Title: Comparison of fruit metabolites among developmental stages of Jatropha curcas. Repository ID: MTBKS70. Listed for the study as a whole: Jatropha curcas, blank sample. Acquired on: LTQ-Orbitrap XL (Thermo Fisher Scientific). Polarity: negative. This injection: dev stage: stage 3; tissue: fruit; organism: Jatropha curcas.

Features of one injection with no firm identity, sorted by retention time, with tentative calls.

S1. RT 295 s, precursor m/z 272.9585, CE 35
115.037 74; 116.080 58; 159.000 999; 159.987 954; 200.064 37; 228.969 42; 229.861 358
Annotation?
Likely inorganic or metal-containing ion. A better scan would help confirm this. Estimated probability 0.78.

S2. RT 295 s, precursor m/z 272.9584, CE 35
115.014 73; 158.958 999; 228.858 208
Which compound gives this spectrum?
Likely inorganic or metal-containing ion. Estimated probability 0.80.

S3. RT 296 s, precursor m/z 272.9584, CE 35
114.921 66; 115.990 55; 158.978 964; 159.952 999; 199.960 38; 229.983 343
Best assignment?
Likely inorganic or metal-containing ion. Estimated probability 0.65.

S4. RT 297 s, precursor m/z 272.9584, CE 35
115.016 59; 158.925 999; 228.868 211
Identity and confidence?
Likely inorganic or metal-containing ion. Estimated probability 0.65.

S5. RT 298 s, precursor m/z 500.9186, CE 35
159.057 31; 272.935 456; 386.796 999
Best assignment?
Likely inorganic or metal-containing ion. A better scan would help confirm this. Estimated probability 0.78.

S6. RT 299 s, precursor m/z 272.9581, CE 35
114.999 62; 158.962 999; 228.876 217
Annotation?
Likely inorganic or metal-containing ion. A better scan would help confirm this. Estimated probability 0.78.

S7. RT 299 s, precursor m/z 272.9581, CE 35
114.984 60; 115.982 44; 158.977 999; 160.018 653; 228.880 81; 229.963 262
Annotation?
Likely inorganic or metal-containing ion. Estimated probability 0.65.

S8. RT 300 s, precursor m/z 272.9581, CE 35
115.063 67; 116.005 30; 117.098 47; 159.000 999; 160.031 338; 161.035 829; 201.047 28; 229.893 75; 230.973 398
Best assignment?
Likely inorganic or metal-containing ion. A better scan would help confirm this. Estimated probability 0.78.

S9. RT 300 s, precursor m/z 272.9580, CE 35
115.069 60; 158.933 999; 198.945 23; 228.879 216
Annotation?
Likely inorganic or metal-containing ion. Estimated probability 0.65.

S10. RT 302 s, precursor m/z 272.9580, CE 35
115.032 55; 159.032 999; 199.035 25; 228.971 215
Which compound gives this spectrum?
Likely inorganic or metal-containing ion. A better scan would help confirm this. Estimated probability 0.78.

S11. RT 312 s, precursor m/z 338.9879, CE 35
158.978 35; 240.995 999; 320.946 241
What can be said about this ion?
Best ion formula, uncertain: C6H13O12P2-. A better scan would help confirm this.

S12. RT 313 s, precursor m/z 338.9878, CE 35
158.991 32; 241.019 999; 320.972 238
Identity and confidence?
Best ion formula, uncertain: C6H13O12P2-. A better scan would help confirm this.

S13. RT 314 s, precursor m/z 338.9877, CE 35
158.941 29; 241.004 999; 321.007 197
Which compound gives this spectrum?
Best ion formula, uncertain: C6H13O12P2-. A better scan would help confirm this. Much of the strong signal is not assigned to this ion.

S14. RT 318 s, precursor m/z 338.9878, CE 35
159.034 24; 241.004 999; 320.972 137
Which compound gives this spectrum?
Best ion formula, uncertain: C6H13O12P2-. A better scan would help confirm this. Much of the strong signal is not assigned to this ion.

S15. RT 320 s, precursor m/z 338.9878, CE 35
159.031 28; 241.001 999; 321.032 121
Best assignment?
Best ion formula, uncertain: C6H13O12P2-. A better scan would help confirm this. Much of the strong signal is not assigned to this ion.

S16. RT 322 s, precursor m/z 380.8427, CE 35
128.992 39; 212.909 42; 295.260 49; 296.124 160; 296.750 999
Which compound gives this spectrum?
Likely inorganic or metal-containing ion. A better scan would help confirm this. Estimated probability 0.78.

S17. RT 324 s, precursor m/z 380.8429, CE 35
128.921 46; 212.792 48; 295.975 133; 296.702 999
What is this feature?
Likely inorganic or metal-containing ion. Estimated probability 0.65.

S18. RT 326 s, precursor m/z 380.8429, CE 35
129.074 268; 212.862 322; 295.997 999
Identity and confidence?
Likely inorganic or metal-containing ion. A better scan would help confirm this. Estimated probability 0.78.

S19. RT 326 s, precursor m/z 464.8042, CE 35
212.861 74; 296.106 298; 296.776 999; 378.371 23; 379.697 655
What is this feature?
Likely inorganic or metal-containing ion. Estimated probability 0.65.

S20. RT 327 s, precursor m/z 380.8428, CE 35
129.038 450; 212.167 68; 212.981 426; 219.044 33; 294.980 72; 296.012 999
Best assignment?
Likely inorganic or metal-containing ion. A better scan would help confirm this. Estimated probability 0.78.

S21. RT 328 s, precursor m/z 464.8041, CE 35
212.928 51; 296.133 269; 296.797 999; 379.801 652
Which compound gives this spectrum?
Likely inorganic or metal-containing ion. Estimated probability 0.65.

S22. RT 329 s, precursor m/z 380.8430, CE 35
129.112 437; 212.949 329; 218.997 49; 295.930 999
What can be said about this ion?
Likely inorganic or metal-containing ion. Estimated probability 0.65.

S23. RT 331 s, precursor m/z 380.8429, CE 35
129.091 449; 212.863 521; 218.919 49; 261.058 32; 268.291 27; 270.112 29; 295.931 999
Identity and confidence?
Likely inorganic or metal-containing ion. A better scan would help confirm this. Estimated probability 0.78.

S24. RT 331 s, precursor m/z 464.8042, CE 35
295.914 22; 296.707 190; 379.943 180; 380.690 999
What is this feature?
Likely inorganic or metal-containing ion. Estimated probability 0.65.

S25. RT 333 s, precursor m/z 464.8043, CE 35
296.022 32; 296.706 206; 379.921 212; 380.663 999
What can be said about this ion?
Likely inorganic or metal-containing ion. Estimated probability 0.65.

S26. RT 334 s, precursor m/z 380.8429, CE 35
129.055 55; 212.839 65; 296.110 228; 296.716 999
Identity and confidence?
Likely inorganic or metal-containing ion. Estimated probability 0.65.

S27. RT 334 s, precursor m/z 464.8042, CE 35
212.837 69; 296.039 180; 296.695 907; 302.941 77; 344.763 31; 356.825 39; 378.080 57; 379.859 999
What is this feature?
Likely inorganic or metal-containing ion. Estimated probability 0.65.

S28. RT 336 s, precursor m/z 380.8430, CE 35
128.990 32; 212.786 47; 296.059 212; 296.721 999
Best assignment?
Likely inorganic or metal-containing ion. A better scan would help confirm this. Estimated probability 0.78.

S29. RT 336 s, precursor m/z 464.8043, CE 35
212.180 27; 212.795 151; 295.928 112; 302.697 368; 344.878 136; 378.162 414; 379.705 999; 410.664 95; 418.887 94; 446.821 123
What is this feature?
Likely inorganic or metal-containing ion. Estimated probability 0.65.

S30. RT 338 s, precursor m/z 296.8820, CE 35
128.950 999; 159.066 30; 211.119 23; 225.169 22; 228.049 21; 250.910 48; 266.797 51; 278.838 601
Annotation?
Likely inorganic or metal-containing ion. Estimated probability 0.65.
